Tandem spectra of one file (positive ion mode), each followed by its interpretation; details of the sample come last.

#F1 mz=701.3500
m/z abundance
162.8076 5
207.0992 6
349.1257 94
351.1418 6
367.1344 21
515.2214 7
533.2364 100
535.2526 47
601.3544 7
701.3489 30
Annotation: Tentative composition C36H54NaO12+. (p = 0.78). RT 8.5 min.
Peak formulas, by exact mass: 207.0992: C10H16NaO3+; 349.1257: C16H22NaO7+; 351.1418: C16H24NaO7+; 701.3489: C36H54NaO12+ precursor

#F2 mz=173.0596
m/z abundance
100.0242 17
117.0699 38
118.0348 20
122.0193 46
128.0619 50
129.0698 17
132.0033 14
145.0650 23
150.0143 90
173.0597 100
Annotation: Composition C11H9O2+; not identified further. RT 10.8 min.

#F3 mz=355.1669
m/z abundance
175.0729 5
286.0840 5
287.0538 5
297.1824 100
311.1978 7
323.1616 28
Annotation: Composition C20H28KO3+; not identified further. Another ion of the same compound would help confirm this. RT 12.6 min.

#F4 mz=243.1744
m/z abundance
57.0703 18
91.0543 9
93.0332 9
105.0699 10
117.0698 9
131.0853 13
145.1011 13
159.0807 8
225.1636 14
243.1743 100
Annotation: A weak lead: FA 17:5, C17H24O2, [M+H-H2O]+. (p = 0.50). RT 12.8 min.
Peak formulas, by exact mass: 57.0703: C4H9+; 91.0543: C7H7+; 93.0332: C6H5O+; 105.0699: C8H9+; 117.0698: C9H9+; 131.0853: C10H11+; 145.1011: C11H13+; 159.0807: C11H11O+; 225.1636: C17H21+; 243.1743: C17H23O+ precursor

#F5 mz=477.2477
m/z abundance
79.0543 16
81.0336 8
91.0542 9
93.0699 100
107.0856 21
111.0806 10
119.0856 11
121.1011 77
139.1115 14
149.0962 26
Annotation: Tentatively Cuniloside, CC(C)(O)C1CC=C(C(=O)OCC2OC(OC(=O)C3=CCC(C(C)(C)O)CC3)C(O)C(O)C2O)CC1 or a related isomer (C26H40O10, [M+H-2H2O]+). (p = 0.57). RT 8.5 min.
Peak formulas, by exact mass: 79.0543: C6H7+; 81.0336: C5H5O+; 91.0542: C7H7+; 93.0699: C7H9+; 107.0856: C8H11+; 111.0806: C7H11O+; 119.0856: C9H11+; 121.1011: C9H13+; 139.1115: C9H15O+; 149.0962: C10H13O+

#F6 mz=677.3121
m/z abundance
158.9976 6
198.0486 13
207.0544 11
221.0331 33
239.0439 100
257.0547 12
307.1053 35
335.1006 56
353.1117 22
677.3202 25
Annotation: Tentative composition C30H54KO14+. Another ion of the same compound would help confirm this. Some main peaks are unassigned, so the spectrum may be mixed. RT 10.4 min.

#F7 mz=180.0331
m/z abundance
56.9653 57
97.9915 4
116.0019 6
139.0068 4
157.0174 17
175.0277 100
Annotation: Probably not a sample metabolite as such: calcium adduct ion, CaC7H10NO2+. (p = 0.60). RT 10.8 min.

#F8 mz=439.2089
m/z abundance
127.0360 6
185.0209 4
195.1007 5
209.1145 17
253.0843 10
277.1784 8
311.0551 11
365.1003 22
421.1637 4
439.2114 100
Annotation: Composition C24H32NaO6+; not identified further. RT 8.9 min.

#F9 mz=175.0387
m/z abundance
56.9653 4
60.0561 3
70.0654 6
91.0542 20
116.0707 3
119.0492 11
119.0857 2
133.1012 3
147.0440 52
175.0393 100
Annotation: Losses from the precursor: CO to 147.0440. Low-mass fragments fit 70.0654 C4H8N+. RT 10.8 min.

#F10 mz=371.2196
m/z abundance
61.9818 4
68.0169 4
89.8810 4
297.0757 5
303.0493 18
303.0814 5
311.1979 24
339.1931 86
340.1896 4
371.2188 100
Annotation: Losses from the precursor: CH4O to 339.1931, C2H4O2 to 311.1979. RT 10.5 min.

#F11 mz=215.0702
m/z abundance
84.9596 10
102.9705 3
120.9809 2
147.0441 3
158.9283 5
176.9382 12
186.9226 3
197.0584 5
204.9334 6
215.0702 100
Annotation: Losses from the precursor: H2O to 197.0584. RT 9.5 min.

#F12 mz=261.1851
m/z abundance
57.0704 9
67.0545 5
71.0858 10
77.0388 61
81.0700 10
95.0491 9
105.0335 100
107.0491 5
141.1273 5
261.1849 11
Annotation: Tentatively 1-phenylundecane-1,3-dione, CCCCCCCCC(=O)CC(=O)c1ccccc1 (C17H24O2, [M+H]+). (p = 0.50). RT 8.8 min.
Candidates for C17H24O2 [M+H]+, with the chance of each: 1-phenylundecane-1,3-dione, CCCCCCCCC(=O)CC(=O)c1ccccc1 0.50; 9-methyl-1-phenyldecane-1,3-dione, CC(C)CCCCCC(=O)CC(=O)c1ccccc1 0.03; something else 0.47
Peak formulas, by exact mass: 57.0704: C4H9+; 67.0545: C5H7+; 71.0858: C5H11+; 77.0388: C6H5+; 81.0700: C6H9+; 95.0491: C6H7O+; 105.0335: C7H5O+; 107.0491: C7H7O+; 141.1273: C9H17O+; 261.1849: C17H25O2+ precursor

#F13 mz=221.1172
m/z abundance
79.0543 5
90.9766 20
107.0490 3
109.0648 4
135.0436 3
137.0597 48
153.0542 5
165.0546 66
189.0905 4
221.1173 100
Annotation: Likely formula C13H16O3 ([M+H]+, ion C13H17O3+). (p = 0.79). RT 12.2 min.
Candidates for C13H16O3 [M+H]+, with the chance of each: 7-methoxy-2,2-dimethyl-3,4-dihydrochromene-6-carbaldehyde, COc1cc2c(cc1C=O)CCC(C)(C)O2 0.06; 8-methoxy-2,2-dimethyl-3,4-dihydrochromene-6-carbaldehyde, COc1cc(C=O)cc2c1OC(C)(C)CC2 0.05; something else 0.89
Peak formulas, by exact mass: 79.0543: C6H7+; 109.0648: C7H9O+; 135.0436: C8H7O2+; 137.0597: C8H9O2+; 153.0542: C8H9O3+; 165.0546: C9H9O3+; 189.0905: C12H13O2+; 221.1173: C13H17O3+ precursor

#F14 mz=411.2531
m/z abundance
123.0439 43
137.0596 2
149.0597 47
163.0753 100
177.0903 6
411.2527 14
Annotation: Likely formula C26H34O4 ([M+H]+, ion C26H35O4+). (p = 0.70). RT 9.5 min.
Candidates for C26H34O4 [M+H]+, with the chance of each: Oc1cc(O)cc(CCC=CCC=CCCCCCCCc2cc(O)cc(O)c2)c1 (in silico) 0.17; something else 0.83
Peak formulas, by exact mass: 123.0439: C7H7O2+; 149.0597: C9H9O2+; 163.0753: C10H11O2+; 177.0903: C11H13O2+; 411.2527: C26H35O4+ precursor

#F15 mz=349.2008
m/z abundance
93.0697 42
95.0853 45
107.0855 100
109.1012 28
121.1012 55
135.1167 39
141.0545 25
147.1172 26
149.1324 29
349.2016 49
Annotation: Tentative composition C20H29O5+. The call may need more than this one scan. (p = 0.69). RT 8.3 min.
Peak formulas, by exact mass: 93.0697: C7H9+; 95.0853: C7H11+; 107.0855: C8H11+; 109.1012: C8H13+; 121.1012: C9H13+; 135.1167: C10H15+; 141.0545: C7H9O3+; 147.1172: C11H15+; 149.1324: C11H17+; 349.2016: C20H29O5+ precursor

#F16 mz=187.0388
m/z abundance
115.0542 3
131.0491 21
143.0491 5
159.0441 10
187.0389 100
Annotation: Likely formula C11H6O3 ([M+H]+, ion C11H7O3+). Class: Coumarins and derivatives. (p = 0.88). RT 10.7 min.
Candidates for C11H6O3 [M+H]+, with the chance of each: angelicin, O=c1ccc2ccc3occc3c2o1 0.27; Pseudoisopsoralen, O=c1ccc2ccc3ccoc3c2o1 0.07; pyrano[3,2-b][1]benzofuran-2-one, O=c1ccc2oc3ccccc3c2o1 0.05; Psoralen, O=c1ccc2cc3ccoc3cc2o1 0.05; something else 0.56
Peak formulas, by exact mass: 115.0542: C9H7+; 131.0491: C9H7O+; 143.0491: C10H7O+; 159.0441: C10H7O2+; 187.0389: C11H7O3+ precursor

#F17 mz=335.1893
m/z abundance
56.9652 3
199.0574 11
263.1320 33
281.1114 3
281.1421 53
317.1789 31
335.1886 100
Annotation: Candidate ion formulas, none certain: C17H27N4OS+, score 0.43. Losses from the precursor: H2O to 317.1789. RT 11.4 min.

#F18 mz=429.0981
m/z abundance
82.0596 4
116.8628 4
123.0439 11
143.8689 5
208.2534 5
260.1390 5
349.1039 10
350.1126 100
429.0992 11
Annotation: Candidate ion formulas, none certain: C20H22NaO7S+, score 0.11. Low-mass fragments fit 123.0439 C7H7O2+. RT 10.6 min.

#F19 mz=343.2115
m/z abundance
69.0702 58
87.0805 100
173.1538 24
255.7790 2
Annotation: Tentative composition C18H31O6+. (p = 0.77). RT 10.4 min.
Peak formulas, by exact mass: 69.0702: C5H9+; 87.0805: C5H11O+; 173.1538: C10H21O2+

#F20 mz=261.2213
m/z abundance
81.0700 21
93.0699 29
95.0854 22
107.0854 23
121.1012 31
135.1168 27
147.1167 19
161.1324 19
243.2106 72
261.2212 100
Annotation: A weak lead: FA 18:3, C18H30O2, [M+H-H2O]+. (p = 0.54). RT 11.4 min.
Peak formulas, by exact mass: 81.0700: C6H9+; 93.0699: C7H9+; 95.0854: C7H11+; 107.0854: C8H11+; 121.1012: C9H13+; 135.1168: C10H15+; 147.1167: C11H15+; 161.1324: C12H17+; 243.2106: C18H27+; 261.2212: C18H29O+ precursor

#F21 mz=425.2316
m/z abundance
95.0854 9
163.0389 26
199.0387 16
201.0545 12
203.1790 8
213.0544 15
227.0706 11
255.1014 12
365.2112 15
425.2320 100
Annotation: [M+H]+ of C26H32O5; probably C=C1CCC2C(C)(C)C(OC(C)=O)CCC2(C)C1COc1ccc2ccc(=O)oc2c1 or a near isomer. (p = 0.76). RT 10.7 min.
Peak formulas, by exact mass: 95.0854: C7H11+; 163.0389: C9H7O3+; 199.0387: C12H7O3+; 201.0545: C12H9O3+; 203.1790: C15H23+; 213.0544: C13H9O3+; 227.0706: C14H11O3+; 255.1014: C16H15O3+; 365.2112: C24H29O3+; 425.2320: C26H33O5+ precursor

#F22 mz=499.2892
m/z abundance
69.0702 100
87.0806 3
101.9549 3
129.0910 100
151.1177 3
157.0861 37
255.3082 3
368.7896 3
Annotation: Candidate ion formulas, none certain: C26H43O9+, score 0.37. Low-mass fragments fit 157.0861 C8H13O3+, 129.0910 C7H13O2+, 69.0702 C5H9+. RT 12.5 min.

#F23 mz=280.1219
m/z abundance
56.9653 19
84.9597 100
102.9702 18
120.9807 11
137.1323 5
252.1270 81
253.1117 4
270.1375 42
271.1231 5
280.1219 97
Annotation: Losses from the precursor: CO to 252.1270. Low-mass fragments fit 137.1323 C10H17+. RT 7.8 min.

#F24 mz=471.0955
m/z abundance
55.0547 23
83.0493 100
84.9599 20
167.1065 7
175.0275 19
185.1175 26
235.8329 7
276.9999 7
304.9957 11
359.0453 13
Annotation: Low-mass fragments fit 83.0493 C5H7O+, 55.0547 C4H7+. RT 9.0 min.

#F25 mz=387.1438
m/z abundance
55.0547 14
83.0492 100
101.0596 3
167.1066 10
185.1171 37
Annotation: Likely formula C21H22O7 ([M+H]+, ion C21H23O7+). (p = 1.00). RT 8.6 min.
Candidates for C21H22O7 [M+H]+, with the chance of each: CC=C(C)C(=O)OC(COc1c2ccoc2cc2oc(=O)ccc12)C(C)(C)O 0.29; CC=C(C)C(=O)OC(C)(C)C(O)COc1c2ccoc2cc2oc(=O)ccc12 (in silico) 0.03; something else 0.68
Peak formulas, by exact mass: 55.0547: C4H7+; 83.0492: C5H7O+; 167.1066: C10H15O2+; 185.1171: C10H17O3+

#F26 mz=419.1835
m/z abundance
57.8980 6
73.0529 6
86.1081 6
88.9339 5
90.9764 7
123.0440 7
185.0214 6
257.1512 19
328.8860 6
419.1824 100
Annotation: Tentative composition C24H28NaO5+. This scan alone may not settle the call. (p = 0.87). RT 10.0 min.
Candidates for C24H28O5 [M+Na]+, with the chance of each: C=C(C)C1CCC(C)=C(COc2ccc3ccc(=O)oc3c2)C1(C)CCC(=O)O 0.18; C=C1CCC=C(C)CCC(Oc2ccc3ccc(=O)oc3c2)C(C)(C(=O)O)CC1 0.04; something else 0.78
Peak formulas, by exact mass: 123.0440: C7H7O2+; 185.0214: C9H6NaO3+; 257.1512: C15H22NaO2+; 419.1824: C24H28NaO5+ precursor

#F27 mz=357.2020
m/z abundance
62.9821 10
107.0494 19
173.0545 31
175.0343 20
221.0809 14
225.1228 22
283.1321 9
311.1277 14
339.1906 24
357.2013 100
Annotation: Losses from the precursor: H2O to 339.1906. Low-mass fragments fit 107.0494 C7H7O+. RT 8.7 min.

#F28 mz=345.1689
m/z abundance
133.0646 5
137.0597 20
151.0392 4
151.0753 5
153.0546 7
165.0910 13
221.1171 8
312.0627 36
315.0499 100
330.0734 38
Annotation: Low-mass fragments fit 165.0910 C10H13O2+, 153.0546 C8H9O3+, 137.0597 C8H9O2+. RT 7.7 min.

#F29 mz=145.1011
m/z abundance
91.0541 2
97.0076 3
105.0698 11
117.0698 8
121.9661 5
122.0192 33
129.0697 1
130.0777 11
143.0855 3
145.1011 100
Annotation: Composition C11H13+; not identified further. RT 8.5 min.

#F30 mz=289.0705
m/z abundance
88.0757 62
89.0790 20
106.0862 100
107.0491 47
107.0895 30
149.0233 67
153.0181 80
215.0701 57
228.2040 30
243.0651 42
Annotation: Losses from the precursor: CH2O2 to 243.0651, C2H2O3 to 215.0701. Low-mass fragments fit 107.0491 C7H7O+, 106.0862 C4H12NO2+, 88.0757 C4H10NO+. RT 9.4 min.

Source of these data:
MS platform: Q Exactive
Study design: A library of natural product samples arranged in multi-well plates was profiled by LC-MS/MS in positive mode on a Q Exactive for GNPS spectral library building. No treatment comparison is designed.
Preparation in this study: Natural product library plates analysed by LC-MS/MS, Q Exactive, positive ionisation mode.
Sample metadata: method: Q Exactive, positive mode; material: natural product library plate
Title: NIH NPAC ACONN Natural Products - Q-Exactive - Positive
Accession: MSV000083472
